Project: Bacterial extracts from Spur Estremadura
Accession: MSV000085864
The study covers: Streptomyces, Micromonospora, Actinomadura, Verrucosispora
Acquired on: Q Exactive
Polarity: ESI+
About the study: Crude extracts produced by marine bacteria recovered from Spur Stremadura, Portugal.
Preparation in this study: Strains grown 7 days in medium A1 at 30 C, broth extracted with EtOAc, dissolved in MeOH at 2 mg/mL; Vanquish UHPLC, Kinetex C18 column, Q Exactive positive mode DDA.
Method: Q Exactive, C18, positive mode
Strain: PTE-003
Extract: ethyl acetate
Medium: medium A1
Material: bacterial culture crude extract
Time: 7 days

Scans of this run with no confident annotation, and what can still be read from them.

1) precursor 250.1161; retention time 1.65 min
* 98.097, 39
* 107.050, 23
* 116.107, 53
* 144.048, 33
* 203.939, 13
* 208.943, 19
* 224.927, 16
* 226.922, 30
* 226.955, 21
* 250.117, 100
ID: Composition C10H17N3NaO3+; not identified further. Another ion of the same compound would help confirm this.

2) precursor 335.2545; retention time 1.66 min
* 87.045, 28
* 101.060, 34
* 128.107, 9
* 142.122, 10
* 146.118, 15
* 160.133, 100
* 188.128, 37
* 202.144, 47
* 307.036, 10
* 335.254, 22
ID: C16H35N2O5+; most likely C16H34N2O5 as [M+H]+. No structure assigned. Estimated probability 0.85.
Possible structures for C16H34N2O5 [M+H]+ (probability): CC(=O)OC(C)CN(CCN(CC(C)O)CC(C)O)CC(C)O (in silico) (0.15) | other (0.85)
Annotated peaks: m/z 87.045 C4H7O2+ | m/z 101.060 C5H9O2+ | m/z 128.107 C7H14NO+ | m/z 142.122 C8H16NO+ | m/z 146.118 C7H16NO2+ | m/z 160.133 C8H18NO2+ | m/z 188.128 C9H18NO3+ | m/z 202.144 C10H20NO3+ | m/z 335.254 C16H35N2O5+ precursor

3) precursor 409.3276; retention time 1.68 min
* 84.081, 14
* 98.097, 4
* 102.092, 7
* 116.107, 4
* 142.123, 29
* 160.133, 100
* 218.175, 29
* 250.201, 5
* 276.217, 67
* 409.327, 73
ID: Fragments with one fitting formula: 84.081 C5H10N+. Tentative formulas, best first: C20H45N2O6+, score 0.20.

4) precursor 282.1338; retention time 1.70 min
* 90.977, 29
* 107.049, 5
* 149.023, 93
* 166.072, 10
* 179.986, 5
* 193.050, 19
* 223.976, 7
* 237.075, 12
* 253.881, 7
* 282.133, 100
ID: Best ion formula, uncertain: C14H20NO5+. Estimated probability 0.51.
Annotated peaks: m/z 107.049 C7H7O+ | m/z 149.023 C8H5O3+ | m/z 193.050 C10H9O4+ (C4H11NO lost) | m/z 237.075 C12H13O5+ (C2H7N lost) | m/z 282.133 C14H20NO5+ precursor

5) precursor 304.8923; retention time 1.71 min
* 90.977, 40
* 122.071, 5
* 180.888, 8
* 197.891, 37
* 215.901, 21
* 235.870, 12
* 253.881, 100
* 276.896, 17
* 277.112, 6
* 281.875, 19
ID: Reads as inorganic or metal-containing ion. Estimated probability 0.80.

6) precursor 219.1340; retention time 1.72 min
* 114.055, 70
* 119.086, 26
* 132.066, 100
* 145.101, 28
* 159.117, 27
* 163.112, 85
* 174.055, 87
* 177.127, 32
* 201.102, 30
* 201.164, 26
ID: Fragments with one fitting formula: 132.066 C5H10NO3+, 114.055 C5H8NO2+.

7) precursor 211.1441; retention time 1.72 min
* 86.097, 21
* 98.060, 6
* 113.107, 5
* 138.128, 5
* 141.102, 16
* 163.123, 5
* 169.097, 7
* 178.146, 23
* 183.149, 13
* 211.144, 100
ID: C11H19N2O2+; most likely C11H18N2O2 as [M+H]+. No structure assigned. Estimated probability 0.99.
Annotated peaks: m/z 86.097 C5H12N+ | m/z 98.060 C5H8NO+ | m/z 113.107 C6H13N2+ (C5H6O2 lost) | m/z 138.128 C9H16N+ (C2H3NO2 lost) | m/z 141.102 C7H13N2O+ (C4H6O lost) | m/z 163.123 C10H15N2+ (CH4O2 lost) | m/z 169.097 C8H13N2O2+ (C3H6 lost) | m/z 183.149 C10H19N2O+ (CO lost) | m/z 211.144 C11H19N2O2+ precursor

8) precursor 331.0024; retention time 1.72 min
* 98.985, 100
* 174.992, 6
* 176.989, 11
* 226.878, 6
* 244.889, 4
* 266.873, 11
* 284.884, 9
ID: Reads as inorganic or metal-containing ion. Estimated probability 0.80.

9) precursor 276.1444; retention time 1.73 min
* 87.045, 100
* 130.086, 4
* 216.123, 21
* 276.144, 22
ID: [M+H]+ of C12H21NO6, probably 2-[bis(2-acetyloxyethyl)amino]ethyl acetate, CC(=O)OCCN(CCOC(C)=O)CCOC(C)=O. Class: Carboxylic acids and derivatives. Estimated probability 0.76.
Possible structures for C12H21NO6 [M+H]+ (probability): 2-[bis(2-acetyloxyethyl)amino]ethyl acetate, CC(=O)OCCN(CCOC(C)=O)CCOC(C)=O (0.76) | other (0.24)
Annotated peaks: m/z 87.045 C4H7O2+ | m/z 216.123 C10H18NO4+ (C2H4O2 lost) | m/z 276.144 C12H22NO6+ precursor

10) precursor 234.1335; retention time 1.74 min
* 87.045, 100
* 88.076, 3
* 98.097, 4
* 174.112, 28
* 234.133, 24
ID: Tentatively 2-[2-acetyloxyethyl(2-hydroxyethyl)amino]ethyl acetate, CC(=O)OCCN(CCO)CCOC(C)=O (C10H19NO5, [M+H]+). Class: Carboxylic acids and derivatives. Estimated probability 0.64.
Possible structures for C10H19NO5 [M+H]+ (probability): 2-[2-acetyloxyethyl(2-hydroxyethyl)amino]ethyl acetate, CC(=O)OCCN(CCO)CCOC(C)=O (0.64) | other (0.36)
Annotated peaks: m/z 87.045 C4H7O2+ | m/z 174.112 C8H16NO3+ (C2H4O2 lost) | m/z 234.133 C10H20NO5+ precursor

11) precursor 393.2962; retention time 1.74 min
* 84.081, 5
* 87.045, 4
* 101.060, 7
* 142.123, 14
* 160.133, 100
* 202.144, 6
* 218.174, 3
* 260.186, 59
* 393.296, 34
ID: Tentative formulas, best first: C19H41N2O6+, score 0.73. Assuming C19H41N2O6+: main product ions: 260.186 C13H26NO4+, 202.144 C10H20NO3+, 160.133 C8H18NO2+, 142.123 C8H16NO+, 101.060 C5H9O2+, 87.045 C4H7O2+, 84.081 C5H10N+.

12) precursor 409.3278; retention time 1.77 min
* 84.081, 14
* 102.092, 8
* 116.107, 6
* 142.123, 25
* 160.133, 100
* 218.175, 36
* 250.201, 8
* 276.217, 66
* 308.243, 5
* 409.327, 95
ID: Fragments with one fitting formula: 84.081 C5H10N+. Tentative formulas, best first: C20H45N2O6+, score 0.10.

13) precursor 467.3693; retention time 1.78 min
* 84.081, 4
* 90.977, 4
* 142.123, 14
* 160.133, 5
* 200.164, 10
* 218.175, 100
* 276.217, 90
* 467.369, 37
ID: Best ion formula, uncertain: C23H51N2O7+. Estimated probability 0.66.
Annotated peaks: m/z 84.081 C5H10N+ | m/z 142.123 C8H16NO+ | m/z 160.133 C8H18NO2+ | m/z 200.164 C11H22NO2+ | m/z 218.175 C11H24NO3+ | m/z 276.217 C14H30NO4+ | m/z 467.369 C23H51N2O7+ precursor

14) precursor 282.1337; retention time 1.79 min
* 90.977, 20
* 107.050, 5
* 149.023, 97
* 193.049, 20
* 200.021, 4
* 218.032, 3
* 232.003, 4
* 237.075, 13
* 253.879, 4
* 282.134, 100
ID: Best ion formula, uncertain: C14H20NO5+. Estimated probability 0.51.
Annotated peaks: m/z 107.050 C7H7O+ | m/z 149.023 C8H5O3+ | m/z 193.049 C10H9O4+ (C4H11NO lost) | m/z 237.075 C12H13O5+ (C2H7N lost) | m/z 282.134 C14H20NO5+ precursor

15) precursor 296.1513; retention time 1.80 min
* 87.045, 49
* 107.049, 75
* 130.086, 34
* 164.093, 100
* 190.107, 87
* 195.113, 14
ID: C15H22NO5+; most likely C15H21NO5 as [M+H]+. No structure assigned. Estimated probability 0.79.
Possible structures for C15H21NO5 [M+H]+ (probability): CC(=O)OCCN(CCOC(C)=O)Cc1ccccc1O (in silico) (0.16) | other (0.84)
Annotated peaks: m/z 87.045 C4H7O2+ | m/z 107.049 C7H7O+ | m/z 130.086 C6H12NO2+ | m/z 164.093 C6H14NO4+ | m/z 190.107 C8H16NO4+

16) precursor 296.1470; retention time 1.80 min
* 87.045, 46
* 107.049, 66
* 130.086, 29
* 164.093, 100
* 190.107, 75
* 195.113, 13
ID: C15H22NO5+; most likely C15H21NO5 as [M+H]+. No structure assigned. A better scan would help confirm this. Estimated probability 0.73.
Possible structures for C15H21NO5 [M+H]+ (probability): CC(=O)OCCN(CCOC(C)=O)Cc1ccccc1O (in silico) (0.11) | other (0.89)
Annotated peaks: m/z 87.045 C4H7O2+ | m/z 107.049 C7H7O+ | m/z 130.086 C6H12NO2+ | m/z 164.093 C6H14NO4+ | m/z 190.107 C8H16NO4+

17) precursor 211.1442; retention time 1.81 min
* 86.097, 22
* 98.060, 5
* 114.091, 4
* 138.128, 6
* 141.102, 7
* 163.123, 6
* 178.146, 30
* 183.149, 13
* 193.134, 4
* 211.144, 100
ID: C11H19N2O2+; most likely C11H18N2O2 as [M+H]+. No structure assigned. Estimated probability 0.99.
Annotated peaks: m/z 86.097 C5H12N+ | m/z 98.060 C5H8NO+ | m/z 114.091 C6H12NO+ (C5H7NO lost) | m/z 138.128 C9H16N+ (C2H3NO2 lost) | m/z 141.102 C7H13N2O+ (C4H6O lost) | m/z 163.123 C10H15N2+ (CH4O2 lost) | m/z 183.149 C10H19N2O+ (CO lost) | m/z 193.134 C11H17N2O+ (H2O lost) | m/z 211.144 C11H19N2O2+ precursor

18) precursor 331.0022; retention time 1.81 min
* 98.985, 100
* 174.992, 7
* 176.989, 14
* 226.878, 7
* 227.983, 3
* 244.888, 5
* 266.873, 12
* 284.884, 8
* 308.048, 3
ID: Reads as inorganic or metal-containing ion. Estimated probability 0.80.

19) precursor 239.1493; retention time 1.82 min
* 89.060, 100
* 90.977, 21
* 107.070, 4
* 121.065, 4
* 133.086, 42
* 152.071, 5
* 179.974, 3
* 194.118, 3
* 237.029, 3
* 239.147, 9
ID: [M+H]+ of C10H22O6, probably pentaethylene glycol, OCCOCCOCCOCCOCCO. Class: Organooxygen compounds. Estimated probability 0.87.
Possible structures for C10H22O6 [M+H]+ (probability): pentaethylene glycol, OCCOCCOCCOCCOCCO (0.87) | other (0.13)
Annotated peaks: m/z 89.060 C4H9O2+ | m/z 107.070 C4H11O3+ | m/z 133.086 C6H13O3+ | m/z 239.147 C10H23O6+ precursor

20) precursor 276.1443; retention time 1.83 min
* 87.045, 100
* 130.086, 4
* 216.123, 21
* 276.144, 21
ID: [M+H]+ of C12H21NO6, probably 2-[bis(2-acetyloxyethyl)amino]ethyl acetate, CC(=O)OCCN(CCOC(C)=O)CCOC(C)=O. Class: Carboxylic acids and derivatives. Estimated probability 0.76.
Possible structures for C12H21NO6 [M+H]+ (probability): 2-[bis(2-acetyloxyethyl)amino]ethyl acetate, CC(=O)OCCN(CCOC(C)=O)CCOC(C)=O (0.76) | other (0.24)
Annotated peaks: m/z 87.045 C4H7O2+ | m/z 216.123 C10H18NO4+ (C2H4O2 lost) | m/z 276.144 C12H22NO6+ precursor

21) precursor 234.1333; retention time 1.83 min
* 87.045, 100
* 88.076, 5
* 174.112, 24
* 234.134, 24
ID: Tentatively 2-[2-acetyloxyethyl(2-hydroxyethyl)amino]ethyl acetate, CC(=O)OCCN(CCO)CCOC(C)=O (C10H19NO5, [M+H]+). Class: Carboxylic acids and derivatives. Estimated probability 0.64.
Possible structures for C10H19NO5 [M+H]+ (probability): 2-[2-acetyloxyethyl(2-hydroxyethyl)amino]ethyl acetate, CC(=O)OCCN(CCO)CCOC(C)=O (0.64) | other (0.36)
Annotated peaks: m/z 87.045 C4H7O2+ | m/z 88.076 C4H10NO+ | m/z 174.112 C8H16NO3+ (C2H4O2 lost) | m/z 234.134 C10H20NO5+ precursor

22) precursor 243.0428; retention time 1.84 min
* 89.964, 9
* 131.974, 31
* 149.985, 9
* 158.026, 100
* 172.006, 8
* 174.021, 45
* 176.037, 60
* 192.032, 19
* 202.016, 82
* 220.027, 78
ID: Likely iron adduct ion: FeC8H15N2O3+. Estimated probability 0.79.

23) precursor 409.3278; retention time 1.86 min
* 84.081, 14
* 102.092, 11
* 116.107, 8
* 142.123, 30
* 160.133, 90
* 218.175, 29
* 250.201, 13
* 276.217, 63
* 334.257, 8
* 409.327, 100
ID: Fragments with one fitting formula: 84.081 C5H10N+. Often a marker: 84.081 (lysine or pipecolate immonium); isomers are possible.

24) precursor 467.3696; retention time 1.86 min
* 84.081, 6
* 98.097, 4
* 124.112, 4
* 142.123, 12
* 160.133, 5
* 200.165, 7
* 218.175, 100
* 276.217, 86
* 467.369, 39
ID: Best ion formula, uncertain: C23H51N2O7+. Estimated probability 0.66.
Annotated peaks: m/z 84.081 C5H10N+ | m/z 98.097 C6H12N+ | m/z 124.112 C8H14N+ | m/z 142.123 C8H16NO+ | m/z 160.133 C8H18NO2+ | m/z 200.165 C11H22NO2+ | m/z 218.175 C11H24NO3+ | m/z 276.217 C14H30NO4+ | m/z 467.369 C23H51N2O7+ precursor

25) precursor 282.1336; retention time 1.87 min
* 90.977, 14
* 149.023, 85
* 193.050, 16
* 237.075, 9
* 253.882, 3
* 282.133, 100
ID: Best ion formula, uncertain: C14H20NO5+. Estimated probability 0.51.
Annotated peaks: m/z 149.023 C8H5O3+ | m/z 193.050 C10H9O4+ (C4H11NO lost) | m/z 237.075 C12H13O5+ (C2H7N lost) | m/z 282.133 C14H20NO5+ precursor

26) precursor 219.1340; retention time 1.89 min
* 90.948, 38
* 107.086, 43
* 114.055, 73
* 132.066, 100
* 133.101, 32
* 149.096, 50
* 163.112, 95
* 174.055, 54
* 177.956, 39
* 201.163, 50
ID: Fragments with one fitting formula: 132.066 C5H10NO3+, 114.055 C5H8NO2+, 107.086 C8H11+.

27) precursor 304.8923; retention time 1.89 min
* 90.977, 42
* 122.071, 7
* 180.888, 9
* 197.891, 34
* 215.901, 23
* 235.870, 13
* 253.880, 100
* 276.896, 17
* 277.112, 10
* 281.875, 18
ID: Reads as inorganic or metal-containing ion. Estimated probability 0.80.

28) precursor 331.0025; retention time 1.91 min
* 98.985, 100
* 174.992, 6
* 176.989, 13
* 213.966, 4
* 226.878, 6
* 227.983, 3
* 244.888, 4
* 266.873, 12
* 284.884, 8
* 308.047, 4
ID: Reads as inorganic or metal-containing ion. Estimated probability 0.80.

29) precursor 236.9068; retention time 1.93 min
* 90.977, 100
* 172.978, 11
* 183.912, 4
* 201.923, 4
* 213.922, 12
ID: Reads as inorganic or metal-containing ion. Estimated probability 0.80.

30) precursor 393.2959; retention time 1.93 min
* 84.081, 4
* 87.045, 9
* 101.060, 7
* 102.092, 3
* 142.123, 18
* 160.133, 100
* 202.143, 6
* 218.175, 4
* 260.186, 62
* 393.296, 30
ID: Tentative formulas, best first: C19H41N2O6+, score 0.70. Assuming C19H41N2O6+: assigned ions: 260.186 C13H26NO4+, 218.175 C11H24NO3+, 202.143 C10H20NO3+, 160.133 C8H18NO2+, 142.123 C8H16NO+, 101.060 C5H9O2+, 87.045 C4H7O2+, 84.081 C5H10N+.

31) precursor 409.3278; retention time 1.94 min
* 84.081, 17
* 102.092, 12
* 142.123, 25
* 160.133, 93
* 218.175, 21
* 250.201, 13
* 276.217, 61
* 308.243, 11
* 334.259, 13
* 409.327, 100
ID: Fragments with one fitting formula: 84.081 C5H10N+. Often a marker: 84.081 (lysine or pipecolate immonium); isomers are possible. Tentative formulas, best first: C20H45N2O6+, score 0.16.

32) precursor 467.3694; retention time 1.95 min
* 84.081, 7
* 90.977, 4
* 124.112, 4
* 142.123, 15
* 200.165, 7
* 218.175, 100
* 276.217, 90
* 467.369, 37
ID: Best ion formula, uncertain: C23H51N2O7+. Estimated probability 0.66.
Annotated peaks: m/z 84.081 C5H10N+ | m/z 142.123 C8H16NO+ | m/z 200.165 C11H22NO2+ | m/z 218.175 C11H24NO3+ | m/z 276.217 C14H30NO4+ | m/z 467.369 C23H51N2O7+ precursor

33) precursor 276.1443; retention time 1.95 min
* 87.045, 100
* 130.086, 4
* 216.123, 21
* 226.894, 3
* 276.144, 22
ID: [M+H]+ of C12H21NO6, probably 2-[bis(2-acetyloxyethyl)amino]ethyl acetate, CC(=O)OCCN(CCOC(C)=O)CCOC(C)=O. Class: Carboxylic acids and derivatives. Estimated probability 0.75.
Possible structures for C12H21NO6 [M+H]+ (probability): 2-[bis(2-acetyloxyethyl)amino]ethyl acetate, CC(=O)OCCN(CCOC(C)=O)CCOC(C)=O (0.75) | other (0.25)
Annotated peaks: m/z 87.045 C4H7O2+ | m/z 216.123 C10H18NO4+ (C2H4O2 lost) | m/z 276.144 C12H22NO6+ precursor

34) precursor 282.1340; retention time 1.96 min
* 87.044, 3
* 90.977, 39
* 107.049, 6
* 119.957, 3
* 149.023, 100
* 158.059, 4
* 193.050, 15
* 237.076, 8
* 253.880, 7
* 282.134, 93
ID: Best ion formula, uncertain: C14H20NO5+. Estimated probability 0.51.
Annotated peaks: m/z 107.049 C7H7O+ | m/z 149.023 C8H5O3+ | m/z 193.050 C10H9O4+ (C4H11NO lost) | m/z 237.076 C12H13O5+ (C2H7N lost) | m/z 282.134 C14H20NO5+ precursor
